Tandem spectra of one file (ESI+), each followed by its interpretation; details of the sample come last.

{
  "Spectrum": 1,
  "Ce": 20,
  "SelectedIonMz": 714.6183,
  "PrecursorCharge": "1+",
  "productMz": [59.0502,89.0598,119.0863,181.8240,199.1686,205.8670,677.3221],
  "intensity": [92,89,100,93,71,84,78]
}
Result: A weak lead: CE 22:6, C49H76O2, [M+NH4]+. Retention 1.4 min.
Peaks: 199.1686 C12H23O2+; 119.0863 C9H11+; 59.0502 C3H7O+

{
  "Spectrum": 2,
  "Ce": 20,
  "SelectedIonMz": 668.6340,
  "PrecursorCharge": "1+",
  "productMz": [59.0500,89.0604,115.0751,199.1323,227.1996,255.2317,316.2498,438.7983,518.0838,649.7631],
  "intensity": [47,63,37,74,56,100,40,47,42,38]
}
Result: Ion formula probably C45H82NO2+. Retention 1.4 min.
Peaks: 255.2317 C16H31O2+; 227.1996 C14H27O2+; 115.0751 C6H11O2+; 59.0500 C3H7O+

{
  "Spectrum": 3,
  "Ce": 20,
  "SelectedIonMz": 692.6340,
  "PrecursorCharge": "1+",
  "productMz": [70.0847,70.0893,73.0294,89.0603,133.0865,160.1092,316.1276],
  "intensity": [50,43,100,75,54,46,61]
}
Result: Ion formula probably C47H82NO2+. A better scan would help confirm this. Retention 1.5 min.

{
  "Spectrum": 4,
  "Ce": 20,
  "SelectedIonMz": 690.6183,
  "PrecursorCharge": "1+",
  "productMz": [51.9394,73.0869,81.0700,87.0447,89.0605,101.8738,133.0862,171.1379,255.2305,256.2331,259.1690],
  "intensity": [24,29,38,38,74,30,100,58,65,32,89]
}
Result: Ion formula probably C47H80NO2+. A better scan would help confirm this. Retention 1.5 min.
Peaks: 259.1690 C17H23O2+; 255.2305 C16H31O2+; 171.1379 C10H19O2+; 87.0447 C4H7O2+; 81.0700 C6H9+
Structure candidates for C47H76O2 [M+NH4]+, most likely first: 0.23 CCC=CCC=CCC=CCC=CCCCCCC(=O)OC1CCC2(C)C(=CCC3C2CCC2(C)C(C(C)CCC(C)C(C)C)CCC32)C1; 0.08 SE 29:1/18:4, CCC=CCC=CCC=CCC=CCCCCC(=O)OC1CCC2(C)C(=CCC3C2CCC2(C)C(C(C)CCC(CC)C(C)C)CCC32)C1; 0.69 other

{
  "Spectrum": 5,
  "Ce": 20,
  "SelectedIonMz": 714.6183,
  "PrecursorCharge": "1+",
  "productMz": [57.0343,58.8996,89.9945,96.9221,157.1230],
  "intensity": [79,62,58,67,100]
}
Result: Ion formula probably C49H80NO2+. A better scan would help confirm this. Some main peaks are unassigned, so the spectrum may be mixed. Retention 1.5 min.

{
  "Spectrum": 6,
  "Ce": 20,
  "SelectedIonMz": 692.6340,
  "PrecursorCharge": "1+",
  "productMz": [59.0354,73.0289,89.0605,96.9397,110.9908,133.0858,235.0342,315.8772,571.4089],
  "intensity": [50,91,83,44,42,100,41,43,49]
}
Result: Ion formula probably C47H82NO2+. A better scan would help confirm this. Some main peaks are unassigned, so the spectrum may be mixed. Retention 1.5 min.

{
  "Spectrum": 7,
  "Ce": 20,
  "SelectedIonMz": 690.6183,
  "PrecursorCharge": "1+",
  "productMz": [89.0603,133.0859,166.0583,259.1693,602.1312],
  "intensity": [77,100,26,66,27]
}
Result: Ion formula probably C47H80NO2+. A better scan would help confirm this. Some main peaks are unassigned, so the spectrum may be mixed. Retention 1.5 min.

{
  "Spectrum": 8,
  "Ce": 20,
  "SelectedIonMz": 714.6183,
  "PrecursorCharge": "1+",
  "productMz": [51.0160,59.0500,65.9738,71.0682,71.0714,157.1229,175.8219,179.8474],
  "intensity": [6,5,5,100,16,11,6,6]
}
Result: Ion formula probably C49H80NO2+. Some main peaks are unassigned, so the spectrum may be mixed. Retention 1.5 min.

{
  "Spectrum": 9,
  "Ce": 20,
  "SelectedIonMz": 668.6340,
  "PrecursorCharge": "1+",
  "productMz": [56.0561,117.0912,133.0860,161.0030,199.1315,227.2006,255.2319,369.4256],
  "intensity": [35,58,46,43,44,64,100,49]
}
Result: A weak lead: CE 18:1, C45H78O2, [M+NH4]+. Retention 1.5 min.
Peaks: 255.2319 C16H31O2+; 227.2006 C14H27O2+; 117.0912 C6H13O2+

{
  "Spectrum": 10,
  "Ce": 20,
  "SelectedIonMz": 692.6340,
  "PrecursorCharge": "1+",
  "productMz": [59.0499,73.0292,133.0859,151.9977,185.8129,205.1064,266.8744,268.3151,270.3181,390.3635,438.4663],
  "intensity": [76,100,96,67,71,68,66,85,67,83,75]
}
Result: Ion formula probably C47H82NO2+. A better scan would help confirm this. Some main peaks are unassigned, so the spectrum may be mixed. Retention 1.5 min.

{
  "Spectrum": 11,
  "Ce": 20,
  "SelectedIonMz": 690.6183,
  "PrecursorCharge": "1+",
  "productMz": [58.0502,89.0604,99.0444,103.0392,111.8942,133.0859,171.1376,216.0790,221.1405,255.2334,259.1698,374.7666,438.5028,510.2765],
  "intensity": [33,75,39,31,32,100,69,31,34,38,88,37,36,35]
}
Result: Ion formula probably C47H80NO2+. A better scan would help confirm this. Retention 1.5 min.
Peaks: 438.5028 C30H64N+; 259.1698 C17H23O2+; 255.2334 C16H31O2+; 171.1376 C10H19O2+; 99.0444 C5H7O2+

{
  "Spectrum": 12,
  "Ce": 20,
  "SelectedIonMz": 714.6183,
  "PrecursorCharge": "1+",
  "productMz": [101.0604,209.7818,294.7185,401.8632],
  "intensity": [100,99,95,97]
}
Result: Ion formula probably C49H80NO2+. A better scan would help confirm this. Some main peaks are unassigned, so the spectrum may be mixed. Retention 1.5 min.

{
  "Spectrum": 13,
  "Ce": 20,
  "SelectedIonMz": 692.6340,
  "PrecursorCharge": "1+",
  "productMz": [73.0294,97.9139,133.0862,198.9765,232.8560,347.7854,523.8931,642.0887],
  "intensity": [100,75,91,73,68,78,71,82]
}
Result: Ion formula probably C47H82NO2+. A better scan would help confirm this. Some main peaks are unassigned, so the spectrum may be mixed. Retention 1.6 min.

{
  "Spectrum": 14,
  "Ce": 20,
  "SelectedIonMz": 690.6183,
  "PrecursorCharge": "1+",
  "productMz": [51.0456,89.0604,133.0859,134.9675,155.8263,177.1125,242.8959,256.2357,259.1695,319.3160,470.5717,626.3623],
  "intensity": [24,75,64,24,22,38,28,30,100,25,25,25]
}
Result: Ion formula probably C47H80NO2+. A better scan would help confirm this. Some main peaks are unassigned, so the spectrum may be mixed. Retention 1.6 min.

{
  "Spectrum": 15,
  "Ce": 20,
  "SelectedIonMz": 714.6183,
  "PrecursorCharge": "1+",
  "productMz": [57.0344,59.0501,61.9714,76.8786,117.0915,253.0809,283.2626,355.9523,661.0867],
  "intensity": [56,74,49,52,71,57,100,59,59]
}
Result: A weak lead: CE 22:6, C49H76O2, [M+NH4]+. A better scan would help confirm this. Retention 1.6 min.
Peaks: 283.2626 C18H35O2+; 117.0915 C6H13O2+; 59.0501 C3H7O+; 57.0344 C3H5O+

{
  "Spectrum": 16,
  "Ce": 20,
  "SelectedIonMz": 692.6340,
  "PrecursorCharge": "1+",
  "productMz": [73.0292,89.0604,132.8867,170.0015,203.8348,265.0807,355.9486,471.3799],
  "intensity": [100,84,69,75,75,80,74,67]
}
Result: Ion formula probably C47H82NO2+. A better scan would help confirm this. Some main peaks are unassigned, so the spectrum may be mixed. Retention 1.6 min.

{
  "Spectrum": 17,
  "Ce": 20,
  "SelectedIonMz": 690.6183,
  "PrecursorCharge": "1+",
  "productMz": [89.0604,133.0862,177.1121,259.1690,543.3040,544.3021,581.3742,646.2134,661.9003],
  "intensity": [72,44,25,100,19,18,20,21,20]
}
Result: Ion formula probably C47H80NO2+. A better scan would help confirm this. Retention 1.6 min.
Peaks: 259.1690 C17H23O2+
Structure candidates for C47H76O2 [M+NH4]+, most likely first: 0.23 CCC=CCC=CCC=CCC=CCCCCCC(=O)OC1CCC2(C)C(=CCC3C2CCC2(C)C(C(C)CCC(C)C(C)C)CCC32)C1; 0.08 SE 29:1/18:4, CCC=CCC=CCC=CCC=CCCCCC(=O)OC1CCC2(C)C(=CCC3C2CCC2(C)C(C(C)CCC(CC)C(C)C)CCC32)C1; 0.69 other

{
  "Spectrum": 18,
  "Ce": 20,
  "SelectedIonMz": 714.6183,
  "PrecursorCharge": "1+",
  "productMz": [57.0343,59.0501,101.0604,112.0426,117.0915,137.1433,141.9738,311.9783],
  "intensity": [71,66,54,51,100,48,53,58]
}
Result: Ion formula probably C47H81NNaO2+. This ion alone may not settle the call. Retention 1.6 min.
Peaks: 117.0915 C6H13O2+; 101.0604 C5H9O2+; 59.0501 C3H7O+; 57.0343 C3H5O+

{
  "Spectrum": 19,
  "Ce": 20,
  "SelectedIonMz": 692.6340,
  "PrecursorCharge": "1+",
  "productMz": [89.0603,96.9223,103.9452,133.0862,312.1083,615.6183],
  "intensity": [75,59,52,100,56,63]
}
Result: Ion formula probably C47H82NO2+. A better scan would help confirm this. Some main peaks are unassigned, so the spectrum may be mixed. Retention 1.6 min.

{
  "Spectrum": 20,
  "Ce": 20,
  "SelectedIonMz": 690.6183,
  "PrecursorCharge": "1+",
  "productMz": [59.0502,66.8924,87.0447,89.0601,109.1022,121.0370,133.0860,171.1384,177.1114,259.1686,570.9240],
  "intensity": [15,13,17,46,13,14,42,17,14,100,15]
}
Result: Ion formula probably C47H80NO2+. Retention 1.6 min.
Peaks: 259.1686 C17H23O2+; 171.1384 C10H19O2+; 109.1022 C8H13+; 87.0447 C4H7O2+; 59.0502 C3H7O+
Structure candidates for C47H76O2 [M+NH4]+, most likely first: 0.30 CCC=CCC=CCC=CCC=CCCCCCC(=O)OC1CCC2(C)C(=CCC3C2CCC2(C)C(C(C)CCC(C)C(C)C)CCC32)C1; 0.11 SE 29:1/18:4, CCC=CCC=CCC=CCC=CCCCCC(=O)OC1CCC2(C)C(=CCC3C2CCC2(C)C(C(C)CCC(CC)C(C)C)CCC32)C1; 0.59 other

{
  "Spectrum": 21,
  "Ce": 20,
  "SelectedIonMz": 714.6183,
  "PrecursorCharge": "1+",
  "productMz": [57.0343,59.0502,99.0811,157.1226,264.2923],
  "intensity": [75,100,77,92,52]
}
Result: Ion formula probably C47H81NNaO2+. This ion alone may not settle the call. Retention 1.6 min.
Peaks: 157.1226 C9H17O2+; 99.0811 C6H11O+; 59.0502 C3H7O+; 57.0343 C3H5O+

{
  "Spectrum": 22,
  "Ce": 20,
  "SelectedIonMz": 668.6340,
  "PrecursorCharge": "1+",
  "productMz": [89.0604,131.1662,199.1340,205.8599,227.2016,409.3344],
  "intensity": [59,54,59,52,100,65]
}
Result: Ion formula probably C45H82NO2+. Retention 1.6 min.
Peaks: 227.2016 C14H27O2+

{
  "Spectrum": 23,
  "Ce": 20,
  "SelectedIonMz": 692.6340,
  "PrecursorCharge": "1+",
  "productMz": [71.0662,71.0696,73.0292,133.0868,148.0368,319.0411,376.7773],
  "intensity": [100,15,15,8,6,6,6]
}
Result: Ion formula probably C47H82NO2+. A better scan would help confirm this. Some main peaks are unassigned, so the spectrum may be mixed. Retention 1.6 min.

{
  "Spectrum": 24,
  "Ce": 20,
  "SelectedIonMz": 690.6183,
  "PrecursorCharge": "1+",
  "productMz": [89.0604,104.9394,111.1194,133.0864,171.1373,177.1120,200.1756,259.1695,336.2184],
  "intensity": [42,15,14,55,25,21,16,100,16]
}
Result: Ion formula probably C47H80NO2+. A better scan would help confirm this. Retention 1.7 min.
Peaks: 259.1695 C17H23O2+; 171.1373 C10H19O2+
Structure candidates for C47H76O2 [M+NH4]+, most likely first: 0.23 CCC=CCC=CCC=CCC=CCCCCCC(=O)OC1CCC2(C)C(=CCC3C2CCC2(C)C(C(C)CCC(C)C(C)C)CCC32)C1; 0.08 SE 29:1/18:4, CCC=CCC=CCC=CCC=CCCCCC(=O)OC1CCC2(C)C(=CCC3C2CCC2(C)C(C(C)CCC(CC)C(C)C)CCC32)C1; 0.69 other

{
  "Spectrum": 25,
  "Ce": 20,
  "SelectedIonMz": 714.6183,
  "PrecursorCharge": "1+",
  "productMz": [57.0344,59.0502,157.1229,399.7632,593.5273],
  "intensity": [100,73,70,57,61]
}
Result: Ion formula probably C47H81NNaO2+. This ion alone may not settle the call. Retention 1.7 min.
Peaks: 157.1229 C9H17O2+; 59.0502 C3H7O+; 57.0344 C3H5O+

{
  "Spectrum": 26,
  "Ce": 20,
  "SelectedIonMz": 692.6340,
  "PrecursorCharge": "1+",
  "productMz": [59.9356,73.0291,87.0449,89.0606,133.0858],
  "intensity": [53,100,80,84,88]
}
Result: Ion formula probably C47H82NO2+. A better scan would help confirm this. Retention 1.7 min.
Peaks: 87.0449 C4H7O2+; 73.0291 C3H5O2+

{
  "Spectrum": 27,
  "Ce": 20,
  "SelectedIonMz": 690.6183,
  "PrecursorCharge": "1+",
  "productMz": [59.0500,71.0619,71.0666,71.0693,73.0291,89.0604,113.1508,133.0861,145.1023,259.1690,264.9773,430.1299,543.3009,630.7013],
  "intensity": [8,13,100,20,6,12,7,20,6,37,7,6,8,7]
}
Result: Ion formula probably C47H80NO2+. A better scan would help confirm this. Some main peaks are unassigned, so the spectrum may be mixed. Retention 1.7 min.

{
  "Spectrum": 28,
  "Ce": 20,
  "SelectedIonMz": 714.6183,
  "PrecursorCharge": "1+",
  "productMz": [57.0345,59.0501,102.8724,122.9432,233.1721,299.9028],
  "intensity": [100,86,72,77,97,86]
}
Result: Ion formula probably C47H81NNaO2+. This ion alone may not settle the call. Some main peaks are unassigned, so the spectrum may be mixed. Retention 1.7 min.

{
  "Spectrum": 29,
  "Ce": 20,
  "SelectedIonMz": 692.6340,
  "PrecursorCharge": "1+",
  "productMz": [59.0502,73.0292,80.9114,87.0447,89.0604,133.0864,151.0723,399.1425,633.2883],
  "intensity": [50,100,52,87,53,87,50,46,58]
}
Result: Ion formula probably C47H82NO2+. A better scan would help confirm this. Retention 1.7 min.

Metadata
Species: Homo sapiens
Acquired on: Thermo Q Exactive Plus Orbitrap
Clinical group: obese
Material: adipose tissue
Sample metadata: depot location: Visceral
Project: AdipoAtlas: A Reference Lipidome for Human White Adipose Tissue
